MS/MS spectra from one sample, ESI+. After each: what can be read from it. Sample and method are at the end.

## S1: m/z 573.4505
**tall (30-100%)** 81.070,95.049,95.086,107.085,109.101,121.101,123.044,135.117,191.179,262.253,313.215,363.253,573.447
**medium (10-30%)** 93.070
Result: By mass alone: 135.117 C10H15+, 123.044 C7H7O2+, 109.101 C8H13+, 107.085 C8H11+, 95.086 C7H11+, 95.049 C6H7O+, 93.070 C7H9+, 81.070 C6H9+. Eluted at 627 s.

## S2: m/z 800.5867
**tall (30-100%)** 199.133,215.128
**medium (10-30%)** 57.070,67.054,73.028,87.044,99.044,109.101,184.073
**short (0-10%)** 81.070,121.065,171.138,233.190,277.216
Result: By mass alone: 171.138 C10H19O2+, 121.065 C8H9O+, 109.101 C8H13+, 99.044 C5H7O2+, 87.044 C4H7O2+, 81.070 C6H9+, 73.028 C3H5O2+, 67.054 C5H7+, 57.070 C4H9+. Eluted at 603 s.

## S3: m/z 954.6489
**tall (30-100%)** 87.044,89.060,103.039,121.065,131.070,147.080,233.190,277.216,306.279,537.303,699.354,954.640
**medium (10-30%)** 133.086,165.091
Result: By mass alone: 133.086 C6H13O3+, 131.070 C6H11O3+, 121.065 C8H9O+, 103.039 C4H7O3+, 89.060 C4H9O2+, 87.044 C4H7O2+. Possible markers: 133.086 (polyethylene glycol unit), 89.060 (polyethylene glycol unit). Eluted at 560 s.

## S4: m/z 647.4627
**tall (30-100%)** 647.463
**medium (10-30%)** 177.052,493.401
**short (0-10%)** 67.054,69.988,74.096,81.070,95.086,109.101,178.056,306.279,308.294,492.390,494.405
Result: By mass alone: 81.070 C6H9+, 74.096 C4H12N+. Eluted at 625 s.

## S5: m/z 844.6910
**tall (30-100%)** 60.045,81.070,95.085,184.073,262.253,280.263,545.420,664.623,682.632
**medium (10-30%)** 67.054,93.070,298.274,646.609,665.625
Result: By mass alone: 95.085 C7H11+, 93.070 C7H9+, 81.070 C6H9+, 67.054 C5H7+, 60.045 C2H6NO+. Eluted at 723 s.

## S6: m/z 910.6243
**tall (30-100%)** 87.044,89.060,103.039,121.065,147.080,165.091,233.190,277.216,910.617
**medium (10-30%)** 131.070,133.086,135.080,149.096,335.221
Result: By mass alone: 165.091 C10H13O2+, 149.096 C10H13O+, 135.080 C9H11O+, 133.086 C6H13O3+, 131.070 C6H11O3+, 121.065 C8H9O+, 103.039 C4H7O3+, 89.060 C4H9O2+, 87.044 C4H7O2+. Possible markers: 133.086 (polyethylene glycol unit), 89.060 (polyethylene glycol unit). Eluted at 561 s.

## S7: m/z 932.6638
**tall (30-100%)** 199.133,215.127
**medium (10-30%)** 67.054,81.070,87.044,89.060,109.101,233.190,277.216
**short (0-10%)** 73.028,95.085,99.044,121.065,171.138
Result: By mass alone: 171.138 C10H19O2+, 121.065 C8H9O+, 109.101 C8H13+, 99.044 C5H7O2+, 95.085 C7H11+, 89.060 C4H9O2+, 87.044 C4H7O2+, 81.070 C6H9+, 73.028 C3H5O2+, 67.054 C5H7+. Eluted at 596 s.

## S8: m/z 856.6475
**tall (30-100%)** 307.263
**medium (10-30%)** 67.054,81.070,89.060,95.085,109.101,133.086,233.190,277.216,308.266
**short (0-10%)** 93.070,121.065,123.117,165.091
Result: By mass alone: 165.091 C10H13O2+, 133.086 C6H13O3+, 123.117 C9H15+, 121.065 C8H9O+, 109.101 C8H13+, 95.085 C7H11+, 93.070 C7H9+, 89.060 C4H9O2+, 81.070 C6H9+, 67.054 C5H7+. Possible markers: 89.060 (polyethylene glycol unit). Eluted at 573 s.

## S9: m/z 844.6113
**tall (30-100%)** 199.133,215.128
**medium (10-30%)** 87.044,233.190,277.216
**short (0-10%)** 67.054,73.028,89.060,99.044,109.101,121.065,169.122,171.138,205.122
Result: By mass alone: 171.138 C10H19O2+, 169.122 C10H17O2+, 121.065 C8H9O+, 109.101 C8H13+, 99.044 C5H7O2+, 89.060 C4H9O2+, 87.044 C4H7O2+, 73.028 C3H5O2+, 67.054 C5H7+. Eluted at 601 s.

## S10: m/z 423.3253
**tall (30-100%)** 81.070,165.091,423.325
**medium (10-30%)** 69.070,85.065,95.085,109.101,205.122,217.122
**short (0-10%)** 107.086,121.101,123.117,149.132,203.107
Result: Ion formula probably C29H43O2+. Likely class: Prenol lipids. (p = 0.81). Eluted at 585 s.
Peak assignments: m/z 69.070 C5H9+; m/z 81.070 C6H9+; m/z 85.065 C5H9O+; m/z 95.085 C7H11+; m/z 107.086 C8H11+; m/z 109.101 C8H13+; m/z 123.117 C9H15+; m/z 149.132 C11H17+; m/z 165.091 C10H13O2+; m/z 203.107 C13H15O2+; m/z 205.122 C13H17O2+; m/z 217.122 C14H17O2+; m/z 423.325 C29H43O2+ (precursor)
Chance of each structure: CC(C)=CCCC(C)=CC=CC(C)=CCCC1(C)CCc2c(C)c(O)c(C)c(C)c2O1 as [M+H]+: 14%; Vatiquinone, CC(C)=CCCC(C)=CCCC(C)=CCCC(C)(O)CCC1=C(C)C(=O)C(C)=C(C)C1=O as [M+H-H2O]+: 7%; none of these: 79%

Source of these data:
Source: Alternaria
Mass spectrometer: Q Exactive
Extract: ethyl acetate
Time: 3 weeks
Method: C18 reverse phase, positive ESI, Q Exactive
Material: fungal culture extract
Data set: Chemical and Genetic Fungal Diversity
